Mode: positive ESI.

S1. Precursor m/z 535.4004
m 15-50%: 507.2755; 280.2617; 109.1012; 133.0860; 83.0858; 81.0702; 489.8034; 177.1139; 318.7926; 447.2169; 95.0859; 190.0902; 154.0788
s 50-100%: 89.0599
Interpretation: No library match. No confident formula. By mass alone: 133.0860 C6H13O3+, 109.1012 C8H13+, 95.0859 C7H11+, 89.0599 C4H9O2+, 83.0858 C6H11+, 81.0702 C6H9+. Possible markers: 133.0860 (polyethylene glycol unit), 89.0599 (polyethylene glycol unit). Eluted at 11.7 min.

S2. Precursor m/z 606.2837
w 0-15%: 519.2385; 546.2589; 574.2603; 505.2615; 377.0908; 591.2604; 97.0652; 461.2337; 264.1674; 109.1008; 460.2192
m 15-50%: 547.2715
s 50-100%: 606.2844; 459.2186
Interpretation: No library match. No confident formula. By mass alone: 109.1008 C8H13+, 97.0652 C6H9O+. Eluted at 11.7 min.

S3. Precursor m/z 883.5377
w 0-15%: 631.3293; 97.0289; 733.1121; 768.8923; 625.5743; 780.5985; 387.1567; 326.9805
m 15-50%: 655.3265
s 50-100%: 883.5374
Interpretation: Likely formula C55H70N4O6 ([M+H]+, ion C55H71N4O6+). Class: Tetrapyrroles and derivatives. A better scan would help confirm this. Estimated probability 0.79. Eluted at 12.1 min.
Structure candidates for C55H70N4O6 [M+H]+, most likely first: pheophytin b, C=CC1=C(C)C2=CC3=NC(=C4C5=NC(=CC6=NC(=CC1=N2)C(C=O)=C6CC)C(C)=C5C(=O)C4C(=O)OC)C(CCC(=O)OCC=C(C)CCCC(C)CCCC(C)CCCC(C)C)C3C (0.23); none of these (0.77)
Assigned peaks: 883.5374 C55H71N4O6+ (precursor); 655.3265 C41H43N4O4+; 631.3293 C39H43N4O4+; 387.1567 C23H21N3O3+•; 97.0289 C5H5O2+

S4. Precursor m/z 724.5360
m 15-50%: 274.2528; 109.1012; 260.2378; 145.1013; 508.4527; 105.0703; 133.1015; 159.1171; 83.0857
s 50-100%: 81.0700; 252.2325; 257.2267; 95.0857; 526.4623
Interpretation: Probably HexCer 35:4;O3, C41H73NO9, as [M+H]+. Estimated probability 0.80. Eluted at 12.2 min.
Assigned peaks: 526.4623 C35H60NO2+; 274.2528 C19H32N+; 260.2378 C18H30N+; 257.2267 C19H29+; 252.2325 C16H30NO+; 159.1171 C12H15+; 145.1013 C11H13+; 133.1015 C10H13+; 109.1012 C8H13+; 105.0703 C8H9+; 95.0857 C7H11+; 83.0857 C6H11+; 81.0700 C6H9+

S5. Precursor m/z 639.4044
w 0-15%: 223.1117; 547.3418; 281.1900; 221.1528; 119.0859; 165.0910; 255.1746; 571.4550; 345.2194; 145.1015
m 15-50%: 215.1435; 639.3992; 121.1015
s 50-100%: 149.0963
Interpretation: Best ion formula, uncertain: C42H55O5+. Estimated probability 0.58. Eluted at 12.8 min.
Assigned peaks: 639.3992 C42H55O5+ (precursor); 547.3418 C35H47O5+ loss of C7H8; 281.1900 C20H25O+; 255.1746 C18H23O+; 223.1117 C16H15O+; 221.1528 C14H21O2+; 215.1435 C15H19O+; 165.0910 C10H13O2+; 149.0963 C10H13O+; 145.1015 C11H13+; 121.1015 C9H13+; 119.0859 C9H11+

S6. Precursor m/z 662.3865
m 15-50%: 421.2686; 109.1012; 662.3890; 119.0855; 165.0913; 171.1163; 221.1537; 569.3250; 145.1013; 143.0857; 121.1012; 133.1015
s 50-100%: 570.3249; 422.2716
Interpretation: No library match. No confident formula. By mass alone: 165.0913 C10H13O2+, 145.1013 C11H13+, 143.0857 C11H11+, 133.1015 C10H13+, 121.1012 C9H13+, 119.0855 C9H11+, 109.1012 C8H13+. Eluted at 13.1 min.

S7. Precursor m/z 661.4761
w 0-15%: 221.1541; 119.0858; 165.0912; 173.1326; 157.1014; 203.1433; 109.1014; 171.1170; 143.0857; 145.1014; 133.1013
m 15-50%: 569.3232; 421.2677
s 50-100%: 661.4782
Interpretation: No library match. No confident formula. By mass alone: 173.1326 C13H17+, 171.1170 C13H15+, 165.0912 C10H13O2+, 157.1014 C12H13+, 145.1014 C11H13+, 143.0857 C11H11+, 133.1013 C10H13+, 119.0858 C9H11+, 109.1014 C8H13+. Eluted at 13.1 min.

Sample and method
Source given for the study: environmental samples
MS platform: Q Exactive
Preparation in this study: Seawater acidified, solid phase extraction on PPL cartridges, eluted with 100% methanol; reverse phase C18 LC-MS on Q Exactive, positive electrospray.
Extract: solid phase extraction (PPL), methanol
Method: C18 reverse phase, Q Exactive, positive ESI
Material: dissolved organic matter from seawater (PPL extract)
Dataset: Lab ETNP 2017 and 2018
Keywords: DOM, marine metabolomes
